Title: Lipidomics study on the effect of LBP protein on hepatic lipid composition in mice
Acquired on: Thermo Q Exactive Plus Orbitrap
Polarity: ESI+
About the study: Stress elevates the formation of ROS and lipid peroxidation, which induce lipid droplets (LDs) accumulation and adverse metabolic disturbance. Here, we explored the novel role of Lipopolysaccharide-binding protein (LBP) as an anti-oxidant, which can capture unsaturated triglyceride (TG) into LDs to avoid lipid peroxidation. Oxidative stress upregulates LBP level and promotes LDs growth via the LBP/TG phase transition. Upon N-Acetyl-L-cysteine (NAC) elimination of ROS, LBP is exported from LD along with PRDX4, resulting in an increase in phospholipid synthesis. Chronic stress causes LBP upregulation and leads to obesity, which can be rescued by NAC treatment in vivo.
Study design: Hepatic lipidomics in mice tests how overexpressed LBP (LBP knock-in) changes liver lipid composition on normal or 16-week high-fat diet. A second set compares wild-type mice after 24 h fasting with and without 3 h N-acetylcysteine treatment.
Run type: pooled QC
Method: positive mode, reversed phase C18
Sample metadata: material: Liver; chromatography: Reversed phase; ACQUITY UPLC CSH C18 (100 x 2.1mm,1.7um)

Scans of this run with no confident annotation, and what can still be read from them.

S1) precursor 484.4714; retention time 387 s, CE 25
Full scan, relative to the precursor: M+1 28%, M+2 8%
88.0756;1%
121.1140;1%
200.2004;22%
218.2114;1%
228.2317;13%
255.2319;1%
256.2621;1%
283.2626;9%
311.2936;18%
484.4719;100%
Tentative composition C30H62NO3+. A better scan would help confirm this. Estimated probability 0.82.
Peaks:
  88.0756 C4H10NO+
  200.2004 C12H26NO+
  218.2114 C12H28NO2+
  255.2319 C16H31O2+
  283.2626 C18H35O2+
  484.4719 precursor

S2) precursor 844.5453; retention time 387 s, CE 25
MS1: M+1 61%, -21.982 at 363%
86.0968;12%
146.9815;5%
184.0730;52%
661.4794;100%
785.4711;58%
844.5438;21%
Likely the lipid PC 38:6;O (C46H80NO9P, [M+Na]+). Estimated probability 0.80.
Peaks:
  86.0968 C5H12N+
  146.9815 C2H5NaO4P+
  785.4711 C43H71NaO9P+ (loss of C3H9N)
  844.5438 precursor

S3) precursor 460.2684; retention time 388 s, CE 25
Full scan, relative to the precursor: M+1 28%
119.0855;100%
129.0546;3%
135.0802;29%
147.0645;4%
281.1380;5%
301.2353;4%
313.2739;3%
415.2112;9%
Tentative formulas, best first: C26H38NO6+ (score 0.84, explains 67%). Assuming C26H38NO6+: fragments: 415.2112 C24H31O6+, 281.1380 C15H21O5+, 135.0802 C9H11O+, 119.0855 C9H11+. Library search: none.

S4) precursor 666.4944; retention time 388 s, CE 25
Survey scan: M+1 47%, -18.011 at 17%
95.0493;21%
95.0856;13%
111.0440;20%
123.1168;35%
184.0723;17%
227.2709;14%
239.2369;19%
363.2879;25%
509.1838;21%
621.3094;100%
By mass alone: 123.1168 C9H15+, 95.0856 C7H11+, 95.0493 C6H7O+. No formula scored well. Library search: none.

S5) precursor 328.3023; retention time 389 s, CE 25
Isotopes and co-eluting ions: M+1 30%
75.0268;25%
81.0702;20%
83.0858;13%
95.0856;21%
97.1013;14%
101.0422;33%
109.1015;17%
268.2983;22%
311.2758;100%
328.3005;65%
By mass alone: 109.1015 C8H13+, 97.1013 C7H13+, 95.0856 C7H11+, 83.0858 C6H11+, 81.0702 C6H9+. No formula scored well. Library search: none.

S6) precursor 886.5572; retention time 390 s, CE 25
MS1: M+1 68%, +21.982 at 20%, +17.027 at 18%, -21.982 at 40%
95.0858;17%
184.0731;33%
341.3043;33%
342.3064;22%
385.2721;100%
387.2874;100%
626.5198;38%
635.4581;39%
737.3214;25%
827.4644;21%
Composition C50H81NO10P+; not identified further. Estimated probability 0.96.
Peaks:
  95.0858 C7H11+
  184.0731 C5H15NO4P+
  341.3043 C21H41O3+
  385.2721 C18H42O6P+
  635.4581 C41H64O3P+

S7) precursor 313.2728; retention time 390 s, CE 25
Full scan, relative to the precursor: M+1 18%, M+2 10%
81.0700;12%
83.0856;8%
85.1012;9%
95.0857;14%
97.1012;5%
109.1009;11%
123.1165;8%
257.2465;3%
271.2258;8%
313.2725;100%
Tentative formulas, best first: C19H37O3+ (score 0.90, explains 68%). Assuming C19H37O3+: fragments: 123.1165 C9H15+, 109.1009 C8H13+, 97.1012 C7H13+, 95.0857 C7H11+, 85.1012 C6H13+, 83.0856 C6H11+, 81.0700 C6H9+. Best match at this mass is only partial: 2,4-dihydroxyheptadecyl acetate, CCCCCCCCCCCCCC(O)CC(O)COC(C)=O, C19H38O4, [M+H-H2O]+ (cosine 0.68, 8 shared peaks).

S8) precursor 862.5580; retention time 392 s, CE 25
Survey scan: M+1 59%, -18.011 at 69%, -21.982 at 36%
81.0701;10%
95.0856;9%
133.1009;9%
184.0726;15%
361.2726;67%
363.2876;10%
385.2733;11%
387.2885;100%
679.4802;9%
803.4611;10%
Composition C48H81NO10P+; not identified further.

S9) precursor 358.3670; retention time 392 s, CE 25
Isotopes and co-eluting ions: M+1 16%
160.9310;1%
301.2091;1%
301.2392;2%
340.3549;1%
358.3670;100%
Tentative composition C22H48NO2+.

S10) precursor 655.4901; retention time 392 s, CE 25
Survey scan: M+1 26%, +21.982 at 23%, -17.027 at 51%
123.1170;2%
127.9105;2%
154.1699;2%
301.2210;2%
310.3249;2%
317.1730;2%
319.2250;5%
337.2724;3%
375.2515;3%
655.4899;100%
Likely formula C39H68O6 ([M+Na]+, ion C39H68NaO6+). A better scan would help confirm this. Estimated probability 0.72.
Peaks:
  123.1170 C9H15+
  317.1730 C17H26NaO4+
  319.2250 C18H32NaO3+
  337.2724 C19H38NaO3+
  375.2515 C21H36NaO4+
  655.4899 precursor

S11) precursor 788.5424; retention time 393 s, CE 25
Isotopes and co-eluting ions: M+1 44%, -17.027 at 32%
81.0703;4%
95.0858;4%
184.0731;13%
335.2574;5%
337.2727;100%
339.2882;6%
Composition C42H79NO10P+; not identified further.

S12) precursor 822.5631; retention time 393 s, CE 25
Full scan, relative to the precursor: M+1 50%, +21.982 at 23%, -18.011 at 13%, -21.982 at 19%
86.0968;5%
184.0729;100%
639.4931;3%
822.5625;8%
Likely formula C46H80NO9P ([M+H]+, ion C46H81NO9P+). Class: Glycerophospholipids. Estimated probability 0.88.
Peaks:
  86.0968 C5H12N+
  184.0729 C5H15NO4P+
  822.5625 precursor

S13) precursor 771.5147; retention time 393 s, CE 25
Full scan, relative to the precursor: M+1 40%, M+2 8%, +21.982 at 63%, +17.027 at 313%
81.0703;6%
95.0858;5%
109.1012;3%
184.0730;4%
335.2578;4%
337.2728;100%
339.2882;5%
Composition C42H76O10P+; not identified further.

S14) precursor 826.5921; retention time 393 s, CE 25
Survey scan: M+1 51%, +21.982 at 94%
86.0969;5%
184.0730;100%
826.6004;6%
Likely the lipid PC 38:4;O (C46H84NO9P, [M+H]+). Estimated probability 0.79.
Peaks:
  86.0969 C5H12N+
  184.0730 C5H15NO4P+
  826.6004 precursor

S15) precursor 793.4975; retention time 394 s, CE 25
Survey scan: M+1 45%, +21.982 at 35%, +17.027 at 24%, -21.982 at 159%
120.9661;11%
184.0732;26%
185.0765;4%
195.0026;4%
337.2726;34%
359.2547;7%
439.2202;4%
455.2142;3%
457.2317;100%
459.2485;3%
Likely formula C42H75O10P ([M+Na]+, ion C42H75NaO10P+). Estimated probability 0.73.
Peaks:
  184.0732 C9H12O4+•
  337.2726 C19H38NaO3+
  457.2317 C21H39NaO7P+

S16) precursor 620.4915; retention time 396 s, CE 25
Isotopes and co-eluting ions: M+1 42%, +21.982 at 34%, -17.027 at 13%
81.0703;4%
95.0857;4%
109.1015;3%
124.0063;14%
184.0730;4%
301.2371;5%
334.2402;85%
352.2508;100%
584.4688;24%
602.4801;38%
Composition C34H70NO6S+; not identified further.

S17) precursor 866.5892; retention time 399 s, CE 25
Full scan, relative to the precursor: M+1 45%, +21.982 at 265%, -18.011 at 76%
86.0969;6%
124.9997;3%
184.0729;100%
A weak lead: PC 40:6;O2, C48H84NO10P, [M+H]+. Estimated probability 0.68.
Peaks:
  86.0969 C5H12N+
  184.0729 C5H15NO4P+

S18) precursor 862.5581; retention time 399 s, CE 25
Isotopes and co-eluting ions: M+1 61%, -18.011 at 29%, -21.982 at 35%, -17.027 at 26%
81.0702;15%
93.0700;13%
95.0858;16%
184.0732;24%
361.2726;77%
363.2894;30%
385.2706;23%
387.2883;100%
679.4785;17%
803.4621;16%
Composition C48H81NO10P+; not identified further.

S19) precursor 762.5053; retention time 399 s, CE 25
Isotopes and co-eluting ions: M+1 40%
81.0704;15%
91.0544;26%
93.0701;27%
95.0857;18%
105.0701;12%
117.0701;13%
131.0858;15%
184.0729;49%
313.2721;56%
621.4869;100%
Composition C43H73NO8P+; not identified further. Estimated probability 0.96.
Peaks:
  81.0704 C6H9+
  91.0544 C7H7+
  93.0701 C7H9+
  95.0857 C7H11+
  105.0701 C8H9+
  117.0701 C9H9+
  131.0858 C10H11+
  184.0729 C5H15NO4P+

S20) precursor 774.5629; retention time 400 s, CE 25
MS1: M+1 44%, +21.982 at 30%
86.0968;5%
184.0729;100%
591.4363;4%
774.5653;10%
Likely formula C42H80NO9P ([M+H]+, ion C42H81NO9P+). Class: Glycerophospholipids. Estimated probability 0.85.
Peaks:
  86.0968 C5H12N+
  184.0729 C5H15NO4P+
  774.5653 precursor

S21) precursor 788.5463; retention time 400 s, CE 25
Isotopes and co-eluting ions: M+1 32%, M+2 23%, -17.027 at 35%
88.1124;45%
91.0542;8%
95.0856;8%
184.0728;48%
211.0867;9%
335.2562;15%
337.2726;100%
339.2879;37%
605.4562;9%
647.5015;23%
Composition C42H79NO10P+; not identified further. A better scan would help confirm this.

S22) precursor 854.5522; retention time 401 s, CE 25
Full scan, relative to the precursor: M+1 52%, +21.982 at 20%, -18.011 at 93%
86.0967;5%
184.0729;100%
Tentative composition C46H81NO11P+. Estimated probability 0.72.
Peaks:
  86.0967 C5H12N+
  184.0729 C5H15NO4P+

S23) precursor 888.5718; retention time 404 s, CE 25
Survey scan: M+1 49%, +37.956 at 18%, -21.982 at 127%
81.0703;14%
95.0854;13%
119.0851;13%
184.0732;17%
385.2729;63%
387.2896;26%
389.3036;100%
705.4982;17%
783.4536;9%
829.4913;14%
Composition C50H83NO10P+; not identified further. Estimated probability 0.97.
Peaks:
  81.0703 C6H9+
  95.0854 C7H11+
  119.0851 C9H11+
  184.0732 C5H15NO4P+
  387.2896 C25H39O3+

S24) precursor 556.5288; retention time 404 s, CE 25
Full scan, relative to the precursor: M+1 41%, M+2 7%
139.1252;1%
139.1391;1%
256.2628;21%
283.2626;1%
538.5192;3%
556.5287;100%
Composition C34H70NO4+; not identified further.

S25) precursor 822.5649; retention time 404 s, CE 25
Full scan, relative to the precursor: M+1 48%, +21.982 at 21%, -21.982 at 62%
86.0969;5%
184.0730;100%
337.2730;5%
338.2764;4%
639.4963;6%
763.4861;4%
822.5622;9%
Likely formula C46H80NO9P ([M+H]+, ion C46H81NO9P+). Class: Glycerophospholipids. Estimated probability 0.87.
Peaks:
  86.0969 C5H12N+
  184.0730 C5H15NO4P+
  337.2730 C21H37O3+
  639.4963 C34H72O8P+ (loss of C12H9NO)
  822.5622 precursor

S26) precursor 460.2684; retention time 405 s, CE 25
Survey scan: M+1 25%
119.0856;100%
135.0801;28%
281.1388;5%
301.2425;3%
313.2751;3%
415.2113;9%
Tentative formulas, best first: C26H38NO6+ (score 0.90, explains 71%). Assuming C26H38NO6+: assigned ions: 415.2113 C24H31O6+, 281.1388 C15H21O5+, 135.0801 C9H11O+, 119.0856 C9H11+. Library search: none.

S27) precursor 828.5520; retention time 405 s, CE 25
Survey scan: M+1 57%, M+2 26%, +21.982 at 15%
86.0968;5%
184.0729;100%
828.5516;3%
Likely the lipid PC 40:9 (C48H78NO8P, [M+H]+). Estimated probability 0.88.
Peaks:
  86.0968 C5H12N+
  184.0729 C5H15NO4P+
  828.5516 precursor

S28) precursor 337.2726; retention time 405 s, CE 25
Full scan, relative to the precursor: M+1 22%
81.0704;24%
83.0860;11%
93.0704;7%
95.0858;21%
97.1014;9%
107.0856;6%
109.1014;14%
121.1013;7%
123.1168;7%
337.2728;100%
Likely formula C21H38O4 ([M+H-H2O]+, ion C21H37O3+). Estimated probability 0.88.
Peaks:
  81.0704 C6H9+
  83.0860 C6H11+
  93.0704 C7H9+
  95.0858 C7H11+
  97.1014 C7H13+
  107.0856 C8H11+
  109.1014 C8H13+
  121.1013 C9H13+
  123.1168 C9H15+
  337.2728 precursor

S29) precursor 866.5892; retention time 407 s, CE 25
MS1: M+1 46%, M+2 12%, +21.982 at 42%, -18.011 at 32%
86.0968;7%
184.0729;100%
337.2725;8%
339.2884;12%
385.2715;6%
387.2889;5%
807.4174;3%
A weak lead: PC 40:6;O2, C48H84NO10P, [M+H]+. Estimated probability 0.66.
Peaks:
  86.0968 C5H12N+
  184.0729 C5H15NO4P+
  385.2715 C18H42O6P+
  387.2889 C25H39O3+

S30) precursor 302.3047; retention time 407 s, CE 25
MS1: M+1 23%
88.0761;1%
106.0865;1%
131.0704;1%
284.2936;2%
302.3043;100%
Likely formula C18H39NO2 ([M+H]+, ion C18H40NO2+).

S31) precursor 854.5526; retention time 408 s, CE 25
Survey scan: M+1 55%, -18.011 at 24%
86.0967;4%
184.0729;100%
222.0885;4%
Tentative composition C46H81NO11P+. Estimated probability 0.73.
Peaks:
  86.0967 C5H12N+
  184.0729 C5H15NO4P+
  222.0885 C8H17NO4P+

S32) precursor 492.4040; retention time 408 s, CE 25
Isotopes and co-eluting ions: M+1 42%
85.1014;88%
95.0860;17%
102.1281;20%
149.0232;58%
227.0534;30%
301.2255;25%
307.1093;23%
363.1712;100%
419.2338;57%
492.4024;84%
By mass alone: 102.1281 C6H16N+, 95.0860 C7H11+, 85.1014 C6H13+. No formula scored well. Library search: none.

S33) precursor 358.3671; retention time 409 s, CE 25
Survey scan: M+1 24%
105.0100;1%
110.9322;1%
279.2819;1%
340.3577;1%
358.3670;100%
Composition C22H48NO2+; not identified further.

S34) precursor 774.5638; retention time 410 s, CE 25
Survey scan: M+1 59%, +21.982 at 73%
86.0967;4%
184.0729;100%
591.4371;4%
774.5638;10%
Likely formula C42H80NO9P ([M+H]+, ion C42H81NO9P+). Estimated probability 0.85.
Peaks:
  86.0967 C5H12N+
  184.0729 C5H15NO4P+
  774.5638 precursor
